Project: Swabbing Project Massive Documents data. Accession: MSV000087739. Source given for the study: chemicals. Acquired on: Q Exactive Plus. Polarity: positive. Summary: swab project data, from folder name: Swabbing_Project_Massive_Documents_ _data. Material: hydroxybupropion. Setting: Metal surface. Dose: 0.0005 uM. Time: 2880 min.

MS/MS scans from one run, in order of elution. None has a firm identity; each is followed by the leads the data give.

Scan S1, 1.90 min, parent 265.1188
67.0549 (50) (C5H7+)
81.0704 (73) (C6H9+)
91.0546 (51) (C7H7+ benzyl/tropylium)
93.0703 (90) (C7H9+ (piece *Cc1ccccc1))
99.0445 (100) (C5H7O2+)
107.0857 (49) (C8H11+)
119.0857 (51) (C9H11+)
135.0804 (52) (C9H11O+)
205.1227 (63)
247.1331 (85)
Interpretation: Likely Phenylacetylglutamine, NC(=O)CCC(NC(=O)Cc1ccccc1)C(=O)O (C13H16N2O4, [M+H]+). Likely class: Carboxylic acids and derivatives. A better scan would help confirm this. Confidence 0.72.
Candidates for C13H16N2O4 [M+H]+, with the chance of each: 72% Phenylacetylglutamine, NC(=O)CCC(NC(=O)Cc1ccccc1)C(=O)O; 28% none of these

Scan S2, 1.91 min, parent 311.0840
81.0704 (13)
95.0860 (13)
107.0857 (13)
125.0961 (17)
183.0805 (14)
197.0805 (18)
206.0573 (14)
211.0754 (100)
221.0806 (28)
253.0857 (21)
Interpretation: Likely calcium adduct ion: CaC16H17NO3+. A better scan would help confirm this. Confidence 0.72.

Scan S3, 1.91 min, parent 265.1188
81.0705 (60) (C6H9+)
93.0702 (100) (C7H9+ (piece *Cc1ccccc1))
95.0496 (63) (C6H7O+)
95.0861 (72) (C7H11+)
99.0444 (86) (C5H7O2+)
105.0702 (58) (C8H9+)
109.0653 (60) (C7H9O+)
135.0808 (59) (C9H11O+)
205.1223 (61)
247.1320 (96)
Interpretation: Likely Phenylacetylglutamine, NC(=O)CCC(NC(=O)Cc1ccccc1)C(=O)O (C13H16N2O4, [M+H]+). Likely class: Carboxylic acids and derivatives. A better scan would help confirm this. Confidence 0.72.
Candidates for C13H16N2O4 [M+H]+, with the chance of each: 72% Phenylacetylglutamine, NC(=O)CCC(NC(=O)Cc1ccccc1)C(=O)O; 28% none of these

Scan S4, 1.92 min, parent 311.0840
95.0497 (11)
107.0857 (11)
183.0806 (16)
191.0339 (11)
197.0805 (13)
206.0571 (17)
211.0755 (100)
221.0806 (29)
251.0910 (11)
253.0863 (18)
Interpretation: Likely calcium adduct ion: CaC16H17NO3+. A better scan would help confirm this. Confidence 0.72.

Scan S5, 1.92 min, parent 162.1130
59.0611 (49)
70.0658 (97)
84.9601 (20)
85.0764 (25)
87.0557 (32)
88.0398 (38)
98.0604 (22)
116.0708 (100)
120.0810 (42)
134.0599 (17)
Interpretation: Ion formula C7H16NO3+; adduct and structure open.

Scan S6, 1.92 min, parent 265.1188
81.0704 (63) (C6H9+)
93.0703 (78) (C7H9+)
95.0495 (83) (C6H7O+)
95.0859 (61) (C7H11+)
99.0444 (94) (C5H7O2+)
109.0653 (64) (C7H9O+)
119.0857 (64) (C9H11+)
135.0805 (63) (C9H11O+)
205.1224 (93)
247.1325 (100)
Interpretation: Ion formula C13H17N2O4+; adduct and structure open. Likely class: Carboxylic acids and derivatives. A better scan would help confirm this. Confidence 0.98.

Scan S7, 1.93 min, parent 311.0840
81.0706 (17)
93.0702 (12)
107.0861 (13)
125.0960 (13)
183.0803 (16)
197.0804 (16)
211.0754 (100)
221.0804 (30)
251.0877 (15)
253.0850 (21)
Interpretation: Likely calcium adduct ion: CaC16H17NO3+. A better scan would help confirm this. Confidence 0.72.

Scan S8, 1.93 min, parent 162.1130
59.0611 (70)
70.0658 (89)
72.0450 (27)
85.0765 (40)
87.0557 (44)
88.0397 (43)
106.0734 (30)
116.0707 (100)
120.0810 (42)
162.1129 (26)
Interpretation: Ion formula C7H16NO3+; adduct and structure open.
